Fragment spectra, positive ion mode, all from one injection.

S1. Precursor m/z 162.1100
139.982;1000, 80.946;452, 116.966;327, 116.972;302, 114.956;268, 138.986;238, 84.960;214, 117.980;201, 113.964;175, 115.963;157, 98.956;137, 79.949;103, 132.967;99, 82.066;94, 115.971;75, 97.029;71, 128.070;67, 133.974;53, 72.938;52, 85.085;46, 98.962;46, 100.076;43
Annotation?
Likely inorganic or metal-containing ion. Retention 0.2 min.

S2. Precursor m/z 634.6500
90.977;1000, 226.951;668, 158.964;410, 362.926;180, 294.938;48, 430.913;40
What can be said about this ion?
Likely inorganic or metal-containing ion. Retention 0.2 min.

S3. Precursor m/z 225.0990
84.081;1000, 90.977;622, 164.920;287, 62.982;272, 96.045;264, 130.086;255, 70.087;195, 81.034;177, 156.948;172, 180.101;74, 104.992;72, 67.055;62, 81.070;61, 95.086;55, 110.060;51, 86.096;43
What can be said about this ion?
Likely inorganic or metal-containing ion. This scan alone may not settle the call. Retention 0.2 min.

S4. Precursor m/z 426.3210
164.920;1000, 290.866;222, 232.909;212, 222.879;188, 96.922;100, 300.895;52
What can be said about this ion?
Tentative composition C24H44NO5+. Much of the strong signal is not assigned to this ion. Retention 0.3 min.

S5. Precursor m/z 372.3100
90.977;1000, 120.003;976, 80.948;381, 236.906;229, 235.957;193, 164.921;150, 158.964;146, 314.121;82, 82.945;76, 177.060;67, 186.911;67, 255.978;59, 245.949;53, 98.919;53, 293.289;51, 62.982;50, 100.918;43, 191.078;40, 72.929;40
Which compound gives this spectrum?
Tentative composition C21H42NO4+. This scan alone may not settle the call. Much of the strong signal is not assigned to this ion. Retention 0.3 min.

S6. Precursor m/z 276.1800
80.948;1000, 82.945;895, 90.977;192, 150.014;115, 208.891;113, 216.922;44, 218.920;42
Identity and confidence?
Likely inorganic or metal-containing ion. This scan alone may not settle the call. Retention 0.3 min.

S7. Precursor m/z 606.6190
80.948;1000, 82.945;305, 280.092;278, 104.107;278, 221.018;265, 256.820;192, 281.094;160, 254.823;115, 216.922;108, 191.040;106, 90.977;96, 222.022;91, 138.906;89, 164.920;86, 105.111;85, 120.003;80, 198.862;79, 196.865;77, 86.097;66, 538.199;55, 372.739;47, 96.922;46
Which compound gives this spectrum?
Likely inorganic or metal-containing ion. Retention 0.3 min.

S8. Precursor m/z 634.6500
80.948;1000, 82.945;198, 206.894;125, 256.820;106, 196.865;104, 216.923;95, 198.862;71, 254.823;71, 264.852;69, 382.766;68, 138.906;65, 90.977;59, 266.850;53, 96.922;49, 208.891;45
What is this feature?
Likely inorganic or metal-containing ion. Retention 0.3 min.

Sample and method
Species: Papio
Instrument: Q Exactive
Preparation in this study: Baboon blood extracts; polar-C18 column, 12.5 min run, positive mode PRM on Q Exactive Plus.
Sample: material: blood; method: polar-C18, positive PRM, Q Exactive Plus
Dataset: Massive UTEP BB Pos PRM 04192019
Accession: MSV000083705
